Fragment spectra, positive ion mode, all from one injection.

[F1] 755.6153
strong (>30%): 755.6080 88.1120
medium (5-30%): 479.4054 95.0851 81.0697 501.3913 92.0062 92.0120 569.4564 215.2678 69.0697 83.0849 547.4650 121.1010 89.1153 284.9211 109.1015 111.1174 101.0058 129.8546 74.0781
Low-mass fragments fit 121.1010 C9H13+, 95.0851 C7H11+, 88.1120 C5H14N+, 83.0849 C6H11+, 81.0697 C6H9+, 69.0697 C5H9+. It comes off at 23.1 min. CE 30.

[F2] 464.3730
strong (>30%): 74.0963 [C4H12N+]
weak (<5%): 57.0701 149.0224 92.0081
Best ion formula, uncertain: C28H50NO4+. Confidence 0.78. It comes off at 23.1 min. CE 30.

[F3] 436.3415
strong (>30%): 149.0228 [C8H5O3+]
medium (5-30%): 71.0854 [C5H11+] 167.0330 [C8H7O4+] 57.0700 [C4H9+]
weak (<5%): 92.0076 92.0135 271.9292 136.8438
Likely formula C26H42O4 ([M+NH4]+, ion C26H46NO4+). Likely class: Benzene and substituted derivatives. Confidence 0.93. It comes off at 23.2 min. CE 30.
Ranked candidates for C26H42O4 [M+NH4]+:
- Dinonyl phthalate, CCCCCCCCCOC(=O)c1ccccc1C(=O)OCCCCCCCCC, p=0.11
- Octyl decyl phthalate, CCCCCCCCCCOC(=O)c1ccccc1C(=O)OCCCCCCCC, p=0.05
- 1-O-heptyl 2-O-undecyl benzene-1,2-dicarboxylate, CCCCCCCCCCCOC(=O)c1ccccc1C(=O)OCCCCCCC, p=0.04
- bis(2-ethylheptyl) benzene-1,2-dicarboxylate, CCCCCC(CC)COC(=O)c1ccccc1C(=O)OCC(CC)CCCCC, p=0.03
- something else, p=0.77

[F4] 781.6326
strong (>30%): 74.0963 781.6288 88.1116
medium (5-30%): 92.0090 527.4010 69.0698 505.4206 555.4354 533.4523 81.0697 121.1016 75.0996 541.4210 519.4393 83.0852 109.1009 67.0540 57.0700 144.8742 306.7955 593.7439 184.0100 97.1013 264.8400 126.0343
Composition C48H86NaO6+; not identified further. It comes off at 23.2 min. CE 30.

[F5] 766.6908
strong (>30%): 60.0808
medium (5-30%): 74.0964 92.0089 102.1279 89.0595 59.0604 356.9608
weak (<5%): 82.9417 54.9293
Best ion formula, uncertain: C47H92NO6+. Confidence 0.52. It comes off at 23.2 min. CE 30.

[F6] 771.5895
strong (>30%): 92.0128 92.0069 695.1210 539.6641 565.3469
Composition C46H84KO6+; not identified further. Another ion of the same compound would help confirm this. Some main peaks are unassigned, so the spectrum may be mixed. It comes off at 23.2 min. CE 30.

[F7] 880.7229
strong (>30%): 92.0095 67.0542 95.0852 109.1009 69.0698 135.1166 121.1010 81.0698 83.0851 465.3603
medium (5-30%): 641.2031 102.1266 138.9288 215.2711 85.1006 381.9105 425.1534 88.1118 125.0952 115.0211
Low-mass fragments fit 135.1166 C10H15+, 121.1010 C9H13+, 109.1009 C8H13+, 95.0852 C7H11+, 88.1118 C5H14N+, 85.1006 C6H13+, 83.0851 C6H11+, 81.0698 C6H9+, 69.0698 C5H9+, 67.0542 C5H7+. It comes off at 23.2 min. CE 30.

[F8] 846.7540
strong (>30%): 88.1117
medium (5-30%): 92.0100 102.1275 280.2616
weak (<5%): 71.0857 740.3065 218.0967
Best ion formula, uncertain: C53H100NO6+. Confidence 0.84. It comes off at 23.2 min. CE 30.

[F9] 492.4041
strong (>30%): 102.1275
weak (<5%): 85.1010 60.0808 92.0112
Best ion formula, uncertain: C30H54NO4+. Confidence 0.81. It comes off at 23.2 min. CE 30.

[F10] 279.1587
strong (>30%): 149.0229 [C8H5O3+ (loss of C8H18O)]
medium (5-30%): 71.0853 [C5H11+] 57.0700 [C4H9+]
weak (<5%): 167.0334 [C8H7O4+ (loss of C8H16)]
Tentatively MEHP, CCCCC(CC)COC(=O)c1ccccc1C(=O)O (C16H22O4, [M+H]+). Likely class: Benzene and substituted derivatives. Confidence 0.67. It comes off at 23.2 min. CE 30.
Ranked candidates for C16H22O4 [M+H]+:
- MEHP, CCCCC(CC)COC(=O)c1ccccc1C(=O)O, p=0.67
- Octyl hydrogen phthalate, CCCCCCCCOC(=O)c1ccccc1C(=O)O, p=0.04
- something else, p=0.29

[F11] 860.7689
strong (>30%): 102.1275
medium (5-30%): 92.0090 85.1007 [C6H13+] 88.1120
weak (<5%): 339.3393 502.8663 661.2743 716.2485 65.0769 202.1764 176.9509 63.0442 72.9222
Best ion formula, uncertain: C54H102NO6+. A better scan would help confirm this. Confidence 0.75. It comes off at 23.2 min. CE 30.

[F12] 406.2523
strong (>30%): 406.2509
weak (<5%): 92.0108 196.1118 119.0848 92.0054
Best ion formula, uncertain: C30H32N+. It comes off at 23.2 min. CE 30.

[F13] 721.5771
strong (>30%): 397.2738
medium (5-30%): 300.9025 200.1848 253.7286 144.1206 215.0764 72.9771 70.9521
Best ion formula, uncertain: C42H82NaO5S+. Another ion of the same compound would help confirm this. Some main peaks are unassigned, so the spectrum may be mixed. It comes off at 23.2 min. CE 30.

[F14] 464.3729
strong (>30%): 74.0963 [C4H12N+]
weak (<5%): 57.0701 149.0232
Best ion formula, uncertain: C28H50NO4+. Confidence 0.78. It comes off at 23.3 min. CE 30.

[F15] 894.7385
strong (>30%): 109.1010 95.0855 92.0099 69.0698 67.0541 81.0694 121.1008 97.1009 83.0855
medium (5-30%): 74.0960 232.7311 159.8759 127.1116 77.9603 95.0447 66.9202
Low-mass fragments fit 127.1116 C8H15O+, 121.1008 C9H13+, 109.1010 C8H13+, 97.1009 C7H13+, 95.0855 C7H11+, 83.0855 C6H11+, 81.0694 C6H9+, 74.0960 C4H12N+, 69.0698 C5H9+, 67.0541 C5H7+. It comes off at 23.3 min. CE 30.

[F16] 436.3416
strong (>30%): 149.0228 [C8H5O3+]
medium (5-30%): 71.0853 [C5H11+] 167.0335 [C8H7O4+] 57.0701 [C4H9+]
weak (<5%): 92.0078 272.3233 165.9425 105.9842 310.3149 99.9111
Likely formula C26H42O4 ([M+NH4]+, ion C26H46NO4+). Likely class: Benzene and substituted derivatives. Confidence 0.93. It comes off at 23.3 min. CE 30.
Ranked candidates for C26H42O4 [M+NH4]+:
- Dinonyl phthalate, CCCCCCCCCOC(=O)c1ccccc1C(=O)OCCCCCCCCC, p=0.11
- Octyl decyl phthalate, CCCCCCCCCCOC(=O)c1ccccc1C(=O)OCCCCCCCC, p=0.05
- 1-O-heptyl 2-O-undecyl benzene-1,2-dicarboxylate, CCCCCCCCCCCOC(=O)c1ccccc1C(=O)OCCCCCCC, p=0.04
- bis(2-ethylheptyl) benzene-1,2-dicarboxylate, CCCCCC(CC)COC(=O)c1ccccc1C(=O)OCC(CC)CCCCC, p=0.03
- something else, p=0.77

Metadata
Organism: Mus musculus
Mass spectrometer: Thermo Q Exactive Orbitrap
Sample: material: differentiated adipocytes (cultured cells); strain: 3T3-L1; time: 96 h; genotype: wild type; treatment: odd-chain fatty acid mix (FA 15:0, FA 17:0); dose: 100 uM
Title: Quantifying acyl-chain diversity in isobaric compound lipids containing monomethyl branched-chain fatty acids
